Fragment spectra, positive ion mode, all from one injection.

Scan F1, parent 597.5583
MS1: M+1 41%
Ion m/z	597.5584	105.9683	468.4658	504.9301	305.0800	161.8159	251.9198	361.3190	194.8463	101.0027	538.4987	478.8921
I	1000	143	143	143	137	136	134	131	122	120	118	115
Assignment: Likely inorganic or metal-containing ion. It comes off at 1390 s. Collision energy 25.

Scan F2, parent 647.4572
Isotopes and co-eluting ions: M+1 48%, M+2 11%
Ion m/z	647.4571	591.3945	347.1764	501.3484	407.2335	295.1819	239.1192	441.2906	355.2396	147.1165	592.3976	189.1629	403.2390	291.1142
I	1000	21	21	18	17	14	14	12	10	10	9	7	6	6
ann	precursor	C38H56O3P+ (loss of C4H8)	C20H28O3P+	-	-	-	-	-	C27H31+	C11H15+	-	C14H21+	-	-
Assignment: C42H64O3P+; most likely C42H63O3P as [M+H]+. No structure assigned. Likely class: Benzene and substituted derivatives. It comes off at 1420 s. Collision energy 25.

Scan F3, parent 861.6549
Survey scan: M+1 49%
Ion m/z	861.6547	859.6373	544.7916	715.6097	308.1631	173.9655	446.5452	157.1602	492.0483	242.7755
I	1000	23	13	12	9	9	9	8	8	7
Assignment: Ion formula C53H90NaO7+; adduct and structure open. This ion alone may not settle the call. It comes off at 1369 s. Collision energy 25.

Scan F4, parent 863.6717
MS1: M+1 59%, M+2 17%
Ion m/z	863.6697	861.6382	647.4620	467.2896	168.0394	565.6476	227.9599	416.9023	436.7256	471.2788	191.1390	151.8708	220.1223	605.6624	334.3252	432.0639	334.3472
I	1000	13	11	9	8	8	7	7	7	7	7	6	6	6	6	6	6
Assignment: Tentative composition C53H92NaO7+. This ion alone may not settle the call. It comes off at 1429 s. Collision energy 25.

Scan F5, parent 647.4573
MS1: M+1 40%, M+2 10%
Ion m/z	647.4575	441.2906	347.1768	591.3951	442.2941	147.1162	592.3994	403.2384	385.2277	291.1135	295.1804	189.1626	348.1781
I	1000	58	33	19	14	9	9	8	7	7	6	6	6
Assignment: Candidate ion formulas, none certain: C32H63N4O9+, score 0.10. Fragments with one fitting formula: 147.1162 C11H15+. It comes off at 1396 s. Collision energy 25.

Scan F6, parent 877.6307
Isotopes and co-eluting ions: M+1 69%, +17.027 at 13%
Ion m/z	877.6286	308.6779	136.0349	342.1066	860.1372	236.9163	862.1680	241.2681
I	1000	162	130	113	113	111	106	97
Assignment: Ion formula C53H90KO7+; adduct and structure open. This ion alone may not settle the call. It comes off at 1385 s. Collision energy 25.

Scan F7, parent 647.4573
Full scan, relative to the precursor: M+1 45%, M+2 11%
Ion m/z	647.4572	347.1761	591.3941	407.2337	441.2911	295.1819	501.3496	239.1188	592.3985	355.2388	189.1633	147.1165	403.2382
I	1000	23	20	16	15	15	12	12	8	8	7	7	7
ann	precursor	C20H28O3P+	C38H56O3P+ (loss of C4H8)	-	-	-	-	-	-	C20H36O3P+	C14H21+	C11H15+	C24H36O3P+
Assignment: C42H64O3P+; most likely C42H63O3P as [M+H]+. No structure assigned. Likely class: Benzene and substituted derivatives. It comes off at 1400 s. Collision energy 25.

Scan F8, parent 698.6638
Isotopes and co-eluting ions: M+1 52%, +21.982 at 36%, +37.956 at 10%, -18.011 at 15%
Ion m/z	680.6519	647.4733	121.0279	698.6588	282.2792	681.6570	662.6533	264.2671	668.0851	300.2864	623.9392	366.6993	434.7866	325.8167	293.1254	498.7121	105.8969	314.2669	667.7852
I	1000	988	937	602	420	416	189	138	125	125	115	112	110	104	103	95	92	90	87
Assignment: Tentative composition C43H88NO5+. This scan alone may not settle the call. It comes off at 1398 s. Collision energy 25.

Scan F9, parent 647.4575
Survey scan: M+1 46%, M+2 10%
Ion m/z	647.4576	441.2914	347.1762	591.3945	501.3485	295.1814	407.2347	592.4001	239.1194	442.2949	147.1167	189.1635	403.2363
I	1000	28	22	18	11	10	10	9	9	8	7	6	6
ann	precursor	-	C20H28O3P+	C38H56O3P+ (loss of C4H8)	-	-	-	-	-	-	C11H15+	C14H21+	-
Assignment: C42H64O3P+; most likely C42H63O3P as [M+H]+. No structure assigned. It comes off at 1424 s. Collision energy 25.

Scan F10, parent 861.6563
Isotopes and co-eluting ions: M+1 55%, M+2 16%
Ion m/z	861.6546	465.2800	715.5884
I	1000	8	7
ann	precursor	C24H42NaO7+	-
Assignment: Tentatively CCCCCCC=CCC=CCCCCCCC(=O)OCC1OC(OC2CCC3(C)C(=CCC4C3CCC3(C)C(C(C)CCC(CC)C(C)C)CCC43)C2)C(O)C(O)C1O or a related isomer (C53H90O7, [M+Na]+). Likely class: Steroids and steroid derivatives. This ion alone may not settle the call. It comes off at 1377 s. Collision energy 25.

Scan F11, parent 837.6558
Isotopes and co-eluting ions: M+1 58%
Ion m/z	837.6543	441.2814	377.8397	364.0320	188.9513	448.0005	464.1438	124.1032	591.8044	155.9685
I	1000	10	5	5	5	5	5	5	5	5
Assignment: Ion formula C51H90NaO7+; adduct and structure open. This ion alone may not settle the call. It comes off at 1416 s. Collision energy 25.

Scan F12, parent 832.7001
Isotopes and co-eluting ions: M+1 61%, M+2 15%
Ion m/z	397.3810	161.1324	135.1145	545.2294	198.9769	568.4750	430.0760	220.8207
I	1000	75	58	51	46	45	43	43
ann	C29H49+	C12H17+	-	-	-	-	-	-
Assignment: Likely Sitoindoside I, CCCCCCCCCCCCCCCC(=O)OCC1OC(OC2CCC3(C)C(=CCC4C3CCC3(C)C(C(C)CCC(CC)C(C)C)CCC43)C2)C(O)C(O)C1O or a close isomer (C51H90O7, [M+NH4]+). Likely class: Steroids and steroid derivatives. It comes off at 1417 s. Collision energy 25.
Ranked candidates for C51H90O7 [M+NH4]+: Sitoindoside I, CCCCCCCCCCCCCCCC(=O)OCC1OC(OC2CCC3(C)C(=CCC4C3CCC3(C)C(C(C)CCC(CC)C(C)C)CCC43)C2)C(O)C(O)C1O (0.32); CCCCCCCCCCCCCCCC(=O)OCC1OC(O)C(O)C(OC2CCC3(C)C(=CCC4C3CCC3(C)C(C(C)CCC(CC)C(C)C)CCC43)C2)C1O (0.17); something else (0.51)

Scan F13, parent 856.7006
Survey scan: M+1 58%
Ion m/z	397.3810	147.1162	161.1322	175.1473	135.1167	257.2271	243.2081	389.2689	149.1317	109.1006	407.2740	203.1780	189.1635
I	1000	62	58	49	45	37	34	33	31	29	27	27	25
ann	C29H49+	C11H15+	C12H17+	C13H19+	C10H15+	-	-	-	-	-	-	-	-
Assignment: C53H94NO7+; most likely C53H90O7 as [M+NH4]+. No structure assigned. Likely class: Steroids and steroid derivatives. It comes off at 1380 s. Collision energy 25.
Ranked candidates for C53H90O7 [M+NH4]+: CCCCCC=CCC=CCCCCCCCC(=O)OCC1OC(OC2CCC3(C)C(=CCC4C3CCC3(C)C(C(C)CCC(CC)C(C)C)CCC43)C2)C(O)C(O)C1O (0.29); CCCCCC=CCC=CCCCCCCCC(=O)OC1C(O)C(CO)OC(OC2CCC3(C)C(=CCC4C3CCC3(C)C(C(C)CCC(CC)C(C)C)CCC43)C2)C1O (0.07); something else (0.64)

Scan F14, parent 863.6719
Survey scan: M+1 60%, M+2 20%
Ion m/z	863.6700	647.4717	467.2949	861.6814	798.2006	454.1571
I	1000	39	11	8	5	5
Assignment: Ion formula C53H92NaO7+; adduct and structure open. This ion alone may not settle the call. It comes off at 1425 s. Collision energy 25.

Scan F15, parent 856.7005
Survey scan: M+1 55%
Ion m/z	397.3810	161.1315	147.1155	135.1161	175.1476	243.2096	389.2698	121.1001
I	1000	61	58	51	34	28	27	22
ann	C29H49+	C12H17+	C11H15+	C10H15+	-	-	-	-
Assignment: C53H94NO7+; most likely C53H90O7 as [M+NH4]+. No structure assigned. Likely class: Steroids and steroid derivatives. It comes off at 1372 s. Collision energy 25.
Ranked candidates for C53H90O7 [M+NH4]+: CCCCCC=CCC=CCCCCCCCC(=O)OCC1OC(OC2CCC3(C)C(=CCC4C3CCC3(C)C(C(C)CCC(CC)C(C)C)CCC43)C2)C(O)C(O)C1O (0.29); CCCCCC=CCC=CCCCCCCCC(=O)OC1C(O)C(CO)OC(OC2CCC3(C)C(=CCC4C3CCC3(C)C(C(C)CCC(CC)C(C)C)CCC43)C2)C1O (0.07); something else (0.64)

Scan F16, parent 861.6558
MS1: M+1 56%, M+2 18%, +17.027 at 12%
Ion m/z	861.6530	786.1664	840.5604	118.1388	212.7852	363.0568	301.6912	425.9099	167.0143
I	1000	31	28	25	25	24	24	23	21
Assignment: Tentative composition C53H90NaO7+. This ion alone may not settle the call. It comes off at 1388 s. Collision energy 25.

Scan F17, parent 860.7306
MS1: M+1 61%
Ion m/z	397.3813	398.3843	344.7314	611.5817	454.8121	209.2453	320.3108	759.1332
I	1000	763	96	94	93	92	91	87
ann	C29H49+	-	-	-	-	-	-	-
Assignment: Likely CCCCCCCCCCCCCCCCCC(=O)OCC1OC(OC2CCC3(C)C(=CCC4C3CCC3(C)C(C(C)CCC(CC)C(C)C)CCC43)C2)C(O)C(O)C1O or a close isomer (C53H94O7, [M+NH4]+). It comes off at 1414 s. Collision energy 25.
Ranked candidates for C53H94O7 [M+NH4]+: CCCCCCCCCCCCCCCCCC(=O)OCC1OC(OC2CCC3(C)C(=CCC4C3CCC3(C)C(C(C)CCC(CC)C(C)C)CCC43)C2)C(O)C(O)C1O (0.44); CCCCCCCCCCCCCCCCCCC(=O)OCC1OC(OC2CCC3(C)C(=CCC4C3CCC3(C)C(C(C)CCC(C)C(C)C)CCC43)C2)C(O)C(O)C1O (0.03); something else (0.53)

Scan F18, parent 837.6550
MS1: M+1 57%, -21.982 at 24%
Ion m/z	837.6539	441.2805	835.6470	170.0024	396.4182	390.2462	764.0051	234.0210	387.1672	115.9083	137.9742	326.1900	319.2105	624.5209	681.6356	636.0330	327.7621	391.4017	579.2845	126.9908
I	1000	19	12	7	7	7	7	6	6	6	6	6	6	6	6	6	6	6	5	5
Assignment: Tentative composition C51H90NaO7+. This ion alone may not settle the call. It comes off at 1408 s. Collision energy 25.

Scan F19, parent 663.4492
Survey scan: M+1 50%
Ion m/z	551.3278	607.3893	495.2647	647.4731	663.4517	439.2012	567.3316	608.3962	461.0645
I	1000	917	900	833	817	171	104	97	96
ann	-	C38H56O4P+ (loss of C4H8)	C30H40O4P+	-	precursor	C26H32O4P+	-	-	-
Assignment: Ion formula C42H64O4P+; adduct and structure open. Likely class: Organic phosphoric acids and derivatives. It comes off at 1401 s. Collision energy 25.

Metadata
Organism: Hevea confusa
MS platform: Thermo LTQ XL
Study design: Latex lipidomes of six Hevea species and varieties were compared to find lipid differences that may underlie latex properties. H. brasiliensis was compared with related Hevea species, using three biological replicates per sample.
Method: positive mode, reversed phase C18
Material: latex
Sample: chromatography: Reversed phase; CERI L-column3 C18 Metal-Free column (100 x 2mm, 2µm); sample source: Latex; species: H. confusa
Project: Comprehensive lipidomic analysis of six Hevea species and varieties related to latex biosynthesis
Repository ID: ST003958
